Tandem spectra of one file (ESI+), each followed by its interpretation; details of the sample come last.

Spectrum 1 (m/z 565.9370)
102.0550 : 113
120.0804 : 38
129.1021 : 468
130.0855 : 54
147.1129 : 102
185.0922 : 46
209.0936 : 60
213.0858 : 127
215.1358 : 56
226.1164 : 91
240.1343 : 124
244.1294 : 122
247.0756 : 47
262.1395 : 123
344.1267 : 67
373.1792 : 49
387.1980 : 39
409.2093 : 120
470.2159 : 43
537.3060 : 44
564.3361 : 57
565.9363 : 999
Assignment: Small ions: 120.0804 C8H10N+, 102.0550 C4H8NO2+. It comes off at 3.8 min.

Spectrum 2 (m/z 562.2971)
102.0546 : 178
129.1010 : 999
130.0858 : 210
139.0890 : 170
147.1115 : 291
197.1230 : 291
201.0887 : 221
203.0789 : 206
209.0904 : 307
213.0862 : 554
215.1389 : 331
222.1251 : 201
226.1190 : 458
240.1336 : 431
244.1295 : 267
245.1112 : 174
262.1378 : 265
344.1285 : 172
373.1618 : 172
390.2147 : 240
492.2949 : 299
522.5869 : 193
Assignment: Small ions: 147.1115 C6H15N2O2+, 102.0546 C4H8NO2+. It comes off at 3.8 min.

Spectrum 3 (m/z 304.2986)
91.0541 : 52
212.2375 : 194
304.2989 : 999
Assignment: [M]+ of C21H38N: Benzododecinium, CCCCCCCCCCCC[N+](C)(C)Cc1ccccc1, or an isomer much like it. Class: Benzene and substituted derivatives. It comes off at 7.7 min.
Annotated peaks: m/z 91.0541 C7H7+; m/z 212.2375 C14H30N+ (C7H8 lost); m/z 304.2989 C21H38N+ precursor
Chance of each structure for C21H38N [M]+: 0.96 Benzododecinium, CCCCCCCCCCCC[N+](C)(C)Cc1ccccc1; 0.04 not listed

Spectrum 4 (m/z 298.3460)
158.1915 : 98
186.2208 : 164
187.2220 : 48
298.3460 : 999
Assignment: Ion formula C20H44N+; adduct and structure open. Class: Organonitrogen compounds. This scan alone may not settle the call. It comes off at 8.3 min.
Annotated peaks: m/z 186.2208 C12H28N+; m/z 298.3460 C20H44N+ precursor

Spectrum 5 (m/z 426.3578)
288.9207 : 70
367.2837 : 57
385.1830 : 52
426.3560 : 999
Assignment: Tentative composition C25H48NO4+. This scan alone may not settle the call. It comes off at 8.5 min.

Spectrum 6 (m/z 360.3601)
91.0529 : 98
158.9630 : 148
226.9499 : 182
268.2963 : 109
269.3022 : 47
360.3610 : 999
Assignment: Tentative composition C25H46N+. It comes off at 9.6 min.

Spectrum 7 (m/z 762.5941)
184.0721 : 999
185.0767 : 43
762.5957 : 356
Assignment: Tentative composition C42H85NO8P+. This scan alone may not settle the call. It comes off at 11.2 min.

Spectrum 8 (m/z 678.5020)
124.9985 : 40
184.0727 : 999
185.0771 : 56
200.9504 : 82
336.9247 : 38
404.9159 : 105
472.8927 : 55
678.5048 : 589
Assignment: Probably PC 28:0, C36H72NO8P, as [M+H]+. This scan alone may not settle the call. It comes off at 12.3 min.

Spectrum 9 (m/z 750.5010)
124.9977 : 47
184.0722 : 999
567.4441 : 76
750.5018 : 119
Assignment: Tentative composition C40H74NNaO8P+. Another ion of the same compound would help confirm this. It comes off at 12.4 min.

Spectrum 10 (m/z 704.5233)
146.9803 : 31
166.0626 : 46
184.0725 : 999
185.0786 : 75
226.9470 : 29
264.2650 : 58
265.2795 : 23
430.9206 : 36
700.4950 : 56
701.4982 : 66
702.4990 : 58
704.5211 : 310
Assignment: Probably PC 30:1, C38H74NO8P, as [M+H]+. It comes off at 12.5 min.
Annotated peaks: m/z 166.0626 C5H13NO3P+; m/z 704.5211 C38H75NO8P+ precursor

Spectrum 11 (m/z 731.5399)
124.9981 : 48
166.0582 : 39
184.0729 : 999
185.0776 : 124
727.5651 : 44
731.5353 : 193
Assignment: Probably PC 32:2, C40H76NO8P, as [M+H]+. What was isolated is the M+1 isotope of that ion. It comes off at 15.9 min.

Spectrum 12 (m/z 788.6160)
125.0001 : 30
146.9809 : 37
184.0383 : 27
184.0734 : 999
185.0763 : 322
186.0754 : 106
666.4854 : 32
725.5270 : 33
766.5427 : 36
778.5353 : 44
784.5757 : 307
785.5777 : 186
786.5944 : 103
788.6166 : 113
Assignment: Tentative composition C44H87NO8P+. This scan alone may not settle the call. It comes off at 15.9 min.

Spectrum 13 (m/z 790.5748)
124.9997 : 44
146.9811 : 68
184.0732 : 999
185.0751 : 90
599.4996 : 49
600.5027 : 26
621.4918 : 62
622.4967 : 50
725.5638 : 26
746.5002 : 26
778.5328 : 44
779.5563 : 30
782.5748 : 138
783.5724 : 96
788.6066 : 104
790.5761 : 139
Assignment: Probably PC O-38:7, C46H80NO7P, as [M+H]+. It comes off at 16.0 min.
Annotated peaks: m/z 599.4996 C39H67O4+; m/z 790.5761 C46H81NO7P+ precursor

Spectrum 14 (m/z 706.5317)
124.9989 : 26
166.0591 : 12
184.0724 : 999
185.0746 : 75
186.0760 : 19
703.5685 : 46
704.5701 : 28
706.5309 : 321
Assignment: C38H77NO8P+; most likely C38H76NO8P as [M+H]+. No structure assigned. Class: Glycerophospholipids. This scan alone may not settle the call. It comes off at 16.1 min.

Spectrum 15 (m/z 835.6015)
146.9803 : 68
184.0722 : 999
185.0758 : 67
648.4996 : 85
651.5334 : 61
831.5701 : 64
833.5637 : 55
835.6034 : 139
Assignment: Probably PC 40:6, C48H84NO8P, as [M+H]+. What was isolated is the M+1 isotope of that ion. It comes off at 16.6 min.

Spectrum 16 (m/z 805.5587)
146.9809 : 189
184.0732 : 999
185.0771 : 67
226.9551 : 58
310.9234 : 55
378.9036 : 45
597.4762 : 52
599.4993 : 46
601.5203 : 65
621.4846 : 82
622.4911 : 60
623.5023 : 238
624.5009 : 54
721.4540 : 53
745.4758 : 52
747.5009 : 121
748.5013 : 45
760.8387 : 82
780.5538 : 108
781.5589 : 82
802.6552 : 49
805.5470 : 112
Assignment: Probably PC 38:7, C46H78NO8P, as [M+H]+. What was isolated is the M+1 isotope of that ion. It comes off at 17.0 min.

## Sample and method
Sample origin: Homo sapiens
Mass spectrometer: maXis
Study design: Explanted lungs from three cystic fibrosis patients were sectioned and the tissue pieces extracted for untargeted LC-MS/MS metabolomics. The aim was to map the chemical environments, including drugs and microbial metabolites, within and between lungs.
Sample metadata: material: lung tissue; clinical group: cystic fibrosis; extract: ethyl acetate:methanol:water 2:2:1
Study: Cystic Fibrosis Human lung tissue
Tags: cystic fibrosis, human tissue, lung
